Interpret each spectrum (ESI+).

MsmsSpectrum(Spectrum="F1", Charge="1+", Pepmass=401.2451, peaks=[(55.055, 45, "C4H7+"), (67.055, 252, "C5H7+"), (69.070, 106, "C5H9+"), (79.054, 53, "C6H7+"), (81.070, 461, "C6H9+"), (83.086, 91, "C6H11+"), (93.070, 96, "C7H9+"), (95.085, 489, "C7H11+"), (97.101, 60, "C7H13+"), (98.984, 510, "H4O4P+"), (107.085, 84, "C8H11+"), (109.101, 327, "C8H13+"), (121.101, 142, "C9H13+"), (123.117, 184, "C9H15+"), (135.117, 141, "C10H15+"), (137.132, 103, "C10H17+"), (149.132, 93, "C11H17+"), (151.148, 63, "C11H19+"), (155.010, 999, "C3H8O5P+"), (163.148, 64, "C12H19+"), (165.164, 41, "C12H21+"), (177.164, 41, "C13H21+"), (247.242, 55, "C18H31+"), (401.243, 83, "C21H38O5P+ (precursor)")])
ID: Likely formula C21H37O5P ([M+H]+, ion C21H38O5P+). Retention time: 3.9 min.
Structure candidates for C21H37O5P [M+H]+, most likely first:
- CCC=CCC=CCC=CCCCCCCCCOCC1COP(=O)(O)O1 (in silico): 0.16
- something else: 0.84

MsmsSpectrum(Spectrum="F2", Charge="1+", Pepmass=504.3421, peaks=[(86.096, 113, "C5H12N+"), (98.096, 54, "C6H12N+"), (104.107, 999, "C5H14NO+"), (116.107, 192, "C6H14NO+"), (125.000, 59, "C2H6O4P+"), (184.073, 144, "C5H15NO4P+"), (504.345, 134, "C26H51NO6P+ (precursor)")])
ID: Likely formula C26H50NO6P ([M+H]+, ion C26H51NO6P+). This scan alone may not settle the call. Retention time: 4.0 min.

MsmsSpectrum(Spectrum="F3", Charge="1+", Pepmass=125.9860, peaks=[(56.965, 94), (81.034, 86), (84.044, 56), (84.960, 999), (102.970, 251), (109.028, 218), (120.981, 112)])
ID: Probably not a sample metabolite as such: calcium adduct ion, CaC3H4NO2+. Retention time: 3.8 min.

MsmsSpectrum(Spectrum="F4", Charge="1+", Pepmass=309.2050, peaks=[(67.055, 70, "C5H7+"), (69.070, 58, "C5H9+"), (81.070, 138, "C6H9+"), (93.070, 67, "C7H9+"), (95.085, 81, "C7H11+"), (107.086, 48, "C8H11+"), (109.101, 48, "C8H13+"), (111.044, 151, "C6H7O2+"), (121.101, 61, "C9H13+"), (133.101, 44, "C10H13+"), (135.117, 54, "C10H15+"), (137.060, 999, "C8H9O2+"), (138.063, 45), (147.117, 70, "C11H15+"), (149.096, 43, "C10H13O+"), (161.096, 52, "C11H13O+"), (175.112, 41, "C12H15O+"), (197.132, 48, "C15H17+"), (203.179, 90, "C15H23+"), (211.148, 44, "C16H19+"), (221.133, 83, "C17H17+"), (231.174, 124, "C16H23O+"), (239.143, 102, "C17H19O+"), (249.185, 130, "C16H25O2+"), (277.179, 511, "C17H25O3+"), (278.182, 60), (291.208, 83), (295.189, 202, "C17H27O4+")])
ID: Likely formula C18H28O4 ([M+H]+, ion C18H29O4+). Retention time: 4.1 min.

MsmsSpectrum(Spectrum="F5", Charge="1+", Pepmass=385.2347, peaks=[(59.061, 27), (67.054, 13, "C5H7+"), (79.054, 11, "C6H7+"), (81.070, 16, "C6H9+"), (85.029, 16, "C4H5O2+"), (87.044, 8, "C4H7O2+"), (91.054, 8, "C7H7+"), (93.070, 12, "C7H9+"), (95.085, 15, "C7H11+"), (105.070, 8, "C8H9+"), (107.085, 6, "C8H11+"), (109.101, 6, "C8H13+"), (131.086, 6, "C10H11+"), (145.101, 7, "C11H13+"), (219.100, 18, "C11H16NaO3+"), (367.224, 148, "C22H32NaO3+"), (368.228, 15), (385.234, 999, "C22H34NaO4+ (precursor)")])
ID: Likely formula C22H34O4 ([M+Na]+, ion C22H34NaO4+). Retention time: 4.1 min.

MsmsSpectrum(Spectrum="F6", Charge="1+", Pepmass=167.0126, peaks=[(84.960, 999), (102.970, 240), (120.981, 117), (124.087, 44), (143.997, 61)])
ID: Likely inorganic or metal-containing ion. Retention time: 3.7 min.

MsmsSpectrum(Spectrum="F7", Charge="1+", Pepmass=414.3212, peaks=[(67.055, 494, "C5H7+"), (69.070, 350, "C5H9+"), (71.086, 362, "C5H11+"), (79.054, 300, "C6H7+"), (81.070, 583, "C6H9+"), (83.086, 276, "C6H11+"), (89.060, 503), (91.054, 529, "C7H7+"), (93.070, 486, "C7H9+"), (95.086, 407, "C7H11+"), (99.080, 341, "C6H11O+"), (105.070, 504, "C8H9+"), (107.086, 413, "C8H11+"), (117.070, 476, "C9H9+"), (119.086, 999, "C9H11+"), (121.101, 374, "C9H13+"), (129.070, 305, "C10H9+"), (131.086, 987, "C10H11+"), (133.065, 267, "C9H9O+"), (133.086, 267), (133.101, 375, "C10H13+"), (135.117, 232, "C10H15+"), (143.086, 230, "C11H11+"), (145.101, 526, "C11H13+"), (169.102, 251, "C13H13+"), (211.148, 453, "C16H19+"), (229.159, 236), (247.170, 366)])
ID: Best ion formula, uncertain: C23H44NO5+. Retention time: 4.1 min.

MsmsSpectrum(Spectrum="F8", Charge="1+", Pepmass=417.2610, peaks=[(55.055, 7, "C4H7+"), (67.054, 21, "C5H7+"), (69.070, 8, "C5H9+"), (73.029, 18, "C3H5O2+"), (79.054, 18, "C6H7+"), (81.070, 25, "C6H9+"), (89.060, 28), (91.054, 19, "C7H7+"), (93.070, 17, "C7H9+"), (95.085, 22, "C7H11+"), (105.070, 10, "C8H9+"), (107.085, 15, "C8H11+"), (109.101, 11, "C8H13+"), (117.070, 7, "C9H9+"), (119.086, 122, "C9H11+"), (120.089, 59), (121.101, 10, "C9H13+"), (133.086, 16), (145.101, 7, "C11H13+"), (155.010, 17), (347.184, 11, "C18H28NaO5+"), (417.261, 999, "C23H38NaO5+ (precursor)")])
ID: Best ion formula, uncertain: C23H38NaO5+. Retention time: 3.9 min.

MsmsSpectrum(Spectrum="F9", Charge="1+", Pepmass=321.2418, peaks=[(55.055, 53, "C4H7+"), (67.055, 122, "C5H7+"), (69.070, 83, "C5H9+"), (79.054, 72, "C6H7+"), (81.070, 145, "C6H9+"), (83.086, 47, "C6H11+"), (91.054, 75, "C7H7+"), (93.070, 110, "C7H9+"), (95.085, 140, "C7H11+"), (105.070, 111, "C8H9+"), (107.085, 126, "C8H11+"), (109.101, 130, "C8H13+"), (119.085, 76, "C9H11+"), (121.101, 117, "C9H13+"), (131.086, 68, "C10H11+"), (133.101, 116, "C10H13+"), (135.117, 164, "C10H15+"), (137.097, 56, "C9H13O+"), (145.101, 75, "C11H13+"), (147.117, 80, "C11H15+"), (151.112, 64, "C10H15O+"), (163.112, 124, "C11H15O+"), (173.132, 43, "C13H17+"), (275.236, 336, "C19H31O+"), (276.241, 43), (303.231, 999, "C20H31O2+"), (304.234, 109), (321.242, 55, "C20H33O3+ (precursor)")])
ID: Tentatively 12,15-Epoxy-13,14-dimethyloctadeca-12,14,16-trienoic acid, CC=Cc1oc(CCCCCCCCCCC(=O)O)c(C)c1C or a related isomer (C20H32O3, [M+H]+). Retention time: 3.7 min.
Structure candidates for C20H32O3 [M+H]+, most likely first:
- 12,15-Epoxy-13,14-dimethyloctadeca-12,14,16-trienoic acid, CC=Cc1oc(CCCCCCCCCCC(=O)O)c(C)c1C: 0.57
- 6-Oxocativic acid, CC1=CC(=O)C2C(C)(C)CCCC2(C)C1CCC(C)CC(=O)O: 0.06
- something else: 0.37

MsmsSpectrum(Spectrum="F10", Charge="1+", Pepmass=425.3042, peaks=[(57.034, 47, "C3H5O+"), (57.070, 129, "C4H9+"), (69.070, 49, "C5H9+"), (71.049, 64, "C4H7O+"), (71.086, 999, "C5H11+"), (75.044, 196, "C3H7O2+"), (81.070, 82, "C6H9+"), (85.101, 75, "C6H13+"), (91.054, 43, "C7H7+"), (93.070, 56, "C7H9+"), (95.085, 69, "C7H11+"), (99.080, 353, "C6H11O+"), (113.000, 581), (115.075, 43, "C6H11O2+"), (127.075, 64, "C7H11O2+"), (355.265, 63), (407.296, 88, "C28H39O2+"), (425.305, 751, "C28H41O3+ (precursor)")])
ID: Best ion formula, uncertain: C28H41O3+. Retention time: 4.1 min.

MsmsSpectrum(Spectrum="F11", Charge="1+", Pepmass=438.3213, peaks=[(67.055, 130, "C5H7+"), (69.070, 97, "C5H9+"), (79.054, 136, "C6H7+"), (81.070, 144, "C6H9+"), (85.101, 56, "C6H13+"), (91.054, 174, "C7H7+"), (93.070, 133, "C7H9+"), (95.085, 130, "C7H11+"), (104.107, 46, "C5H14NO+"), (105.070, 123, "C8H9+"), (107.085, 85, "C8H11+"), (117.070, 107, "C9H9+"), (119.086, 101, "C9H11+"), (121.101, 55, "C9H13+"), (129.070, 73, "C10H9+"), (131.086, 126, "C10H11+"), (133.101, 81, "C10H13+"), (143.086, 70, "C11H11+"), (145.101, 119, "C11H13+"), (147.116, 62, "C11H15+"), (157.102, 72, "C12H13+"), (159.117, 52, "C12H15+"), (168.078, 999, "C9H12O3+•"), (171.117, 65, "C13H15+"), (183.174, 48, "C12H23O+"), (185.132, 47, "C14H17+"), (199.148, 53, "C15H19+"), (420.322, 123)])
ID: Best ion formula, uncertain: C25H44NO5+. Retention time: 4.0 min.

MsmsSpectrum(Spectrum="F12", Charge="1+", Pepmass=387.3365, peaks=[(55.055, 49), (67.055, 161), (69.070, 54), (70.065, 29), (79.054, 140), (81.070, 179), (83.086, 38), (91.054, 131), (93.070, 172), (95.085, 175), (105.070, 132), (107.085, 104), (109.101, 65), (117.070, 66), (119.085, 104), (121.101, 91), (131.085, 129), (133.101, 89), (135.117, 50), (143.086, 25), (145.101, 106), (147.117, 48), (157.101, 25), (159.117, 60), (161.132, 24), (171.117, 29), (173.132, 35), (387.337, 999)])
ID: Ranked ion formulas (unconfirmed): C25H43N2O+ (100% of fragment height). Top candidate: [M+H]+ of C25H42N2O. Under C25H43N2O+: peaks explained: 173.132 C13H17+, 171.117 C13H15+, 161.132 C12H17+, 159.117 C12H15+, 157.101 C12H13+, 147.117 C11H15+, 145.101 C11H13+, 143.086 C11H11+, 135.117 C10H15+, 133.101 C10H13+, 131.085 C10H11+, 121.101 C9H13+, 119.085 C9H11+, 117.070 C9H9+, 109.101 C8H13+, 107.085 C8H11+, 105.070 C8H9+, 95.085 C7H11+, 93.070 C7H9+, 91.054 C7H7+, 83.086 C6H11+, 81.070 C6H9+, 79.054 C6H7+, 70.065 C4H8N+, 69.070 C5H9+, 67.055 C5H7+, 55.055 C4H7+. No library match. Retention time: 3.8 min.

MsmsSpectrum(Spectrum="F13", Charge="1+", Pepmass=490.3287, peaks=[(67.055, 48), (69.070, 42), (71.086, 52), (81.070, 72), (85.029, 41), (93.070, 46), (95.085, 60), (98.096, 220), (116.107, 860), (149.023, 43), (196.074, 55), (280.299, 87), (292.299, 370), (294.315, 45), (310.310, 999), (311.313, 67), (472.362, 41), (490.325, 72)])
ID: Ranked ion formulas (unconfirmed): C25H49NO6P+ (93% of fragment height). Top candidate: [M+H]+ of C25H48NO6P. Under C25H49NO6P+: fragment formulas: 310.310 C20H40NO+, 294.315 C20H40N+, 292.299 C20H38N+, 280.299 C19H38N+, 196.074 C6H15NO4P+, 149.023 C8H5O3+, 116.107 C6H14NO+, 98.096 C6H12N+, 95.085 C7H11+, 93.070 C7H9+, 85.029 C4H5O2+, 81.070 C6H9+, 71.086 C5H11+, 69.070 C5H9+, 67.055 C5H7+. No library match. Retention time: 4.1 min.

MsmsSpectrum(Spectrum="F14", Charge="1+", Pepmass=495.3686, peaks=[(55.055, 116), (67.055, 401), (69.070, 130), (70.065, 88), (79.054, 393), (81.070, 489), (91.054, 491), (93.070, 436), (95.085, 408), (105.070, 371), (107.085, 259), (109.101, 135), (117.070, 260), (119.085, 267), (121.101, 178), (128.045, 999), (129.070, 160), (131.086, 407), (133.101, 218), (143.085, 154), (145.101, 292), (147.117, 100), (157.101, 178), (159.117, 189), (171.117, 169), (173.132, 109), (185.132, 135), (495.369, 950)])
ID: Ranked ion formulas (unconfirmed): C30H47N4O2+ (100% of fragment height). Top candidate: [M+H]+ of C30H46N4O2. Under C30H47N4O2+: peaks explained: 185.132 C14H17+, 173.132 C13H17+, 171.117 C13H15+, 159.117 C12H15+, 157.101 C12H13+, 147.117 C11H15+, 145.101 C11H13+, 143.085 C11H11+, 133.101 C10H13+, 131.086 C10H11+, 129.070 C10H9+, 128.045 C4H6N3O2+, 121.101 C9H13+, 119.085 C9H11+, 117.070 C9H9+, 109.101 C8H13+, 107.085 C8H11+, 105.070 C8H9+, 95.085 C7H11+, 93.070 C7H9+, 91.054 C7H7+, 81.070 C6H9+, 79.054 C6H7+, 70.065 C4H8N+, 69.070 C5H9+, 67.055 C5H7+, 55.055 C4H7+. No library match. Retention time: 4.0 min.

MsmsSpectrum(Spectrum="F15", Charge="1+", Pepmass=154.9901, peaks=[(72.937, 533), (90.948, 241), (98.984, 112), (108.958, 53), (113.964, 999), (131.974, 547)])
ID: Likely inorganic or metal-containing ion. Retention time: 4.1 min.

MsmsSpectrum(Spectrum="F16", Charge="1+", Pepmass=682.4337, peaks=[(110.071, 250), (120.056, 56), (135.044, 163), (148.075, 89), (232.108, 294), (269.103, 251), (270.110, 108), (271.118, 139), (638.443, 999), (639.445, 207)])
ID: Losses from the precursor: CO2 to 638.443. Fragments with one fitting formula: 120.056 C6H6N3+, 110.071 C5H8N3+. Possible markers: 110.071 (histidine immonium). No formula scored well. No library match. Retention time: 3.9 min.

MsmsSpectrum(Spectrum="F17", Charge="1+", Pepmass=194.1200, peaks=[(58.066, 163, "C3H8N+"), (67.054, 61, "C5H7+"), (81.070, 57, "C6H9+"), (89.060, 214), (93.070, 50, "C7H9+"), (95.049, 919, "C6H7O+"), (121.028, 86, "C7H5O2+"), (123.080, 118, "C8H11O+"), (133.086, 46), (135.044, 553, "C8H7O2+"), (149.060, 252, "C9H9O2+"), (167.070, 985), (194.117, 999, "C11H16NO2+ (precursor)")])
ID: Likely formula C11H15NO2 ([M+H]+, ion C11H16NO2+). Retention time: 3.9 min.

MsmsSpectrum(Spectrum="F18", Charge="1+", Pepmass=442.3527, peaks=[(55.055, 233, "C4H7+"), (67.055, 487, "C5H7+"), (69.070, 418, "C5H9+"), (71.086, 356, "C5H11+"), (73.029, 860, "C3H5O2+"), (74.060, 431, "C3H8NO+"), (79.054, 450, "C6H7+"), (80.948, 105), (81.070, 658, "C6H9+"), (83.085, 141, "C6H11+"), (88.112, 130, "C5H14N+"), (89.060, 999), (91.054, 460, "C7H7+"), (93.070, 535, "C7H9+"), (95.086, 442, "C7H11+"), (104.107, 282, "C5H14NO+"), (105.070, 387, "C8H9+"), (107.085, 365, "C8H11+"), (117.070, 326, "C9H9+"), (119.086, 417, "C9H11+"), (121.101, 320, "C9H13+"), (131.086, 380, "C10H11+"), (133.086, 419), (133.101, 345, "C10H13+"), (145.101, 367, "C11H13+"), (187.133, 107, "C10H19O3+"), (347.258, 125, "C22H35O3+"), (424.343, 121, "C25H46NO4+")])
ID: Best ion formula, uncertain: C25H48NO5+. This scan alone may not settle the call. Retention time: 4.1 min.
Structure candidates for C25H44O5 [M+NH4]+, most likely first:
- isopropyl unoprostone, CCCCCCCC(=O)CCC1C(O)CC(O)C1CC=CCCCC(=O)OC(C)C: 0.30
- something else: 0.70

MsmsSpectrum(Spectrum="F19", Charge="1+", Pepmass=478.3284, peaks=[(60.081, 48, "C3H10N+"), (86.096, 117, "C5H12N+"), (104.107, 999, "C5H14NO+"), (125.000, 57, "C2H6O4P+"), (184.073, 132, "C5H15NO4P+"), (478.329, 128, "C24H49NO6P+ (precursor)")])
ID: Likely the lipid LPC O-16:2 (C24H48NO6P, [M+H]+). Retention time: 3.9 min.

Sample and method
Source given for the study: environmental samples
MS platform: Q Exactive
Preparation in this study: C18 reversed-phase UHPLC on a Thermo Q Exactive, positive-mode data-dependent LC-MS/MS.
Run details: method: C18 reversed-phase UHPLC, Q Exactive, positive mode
Data set: EMP 500 Metabolomics
Keywords: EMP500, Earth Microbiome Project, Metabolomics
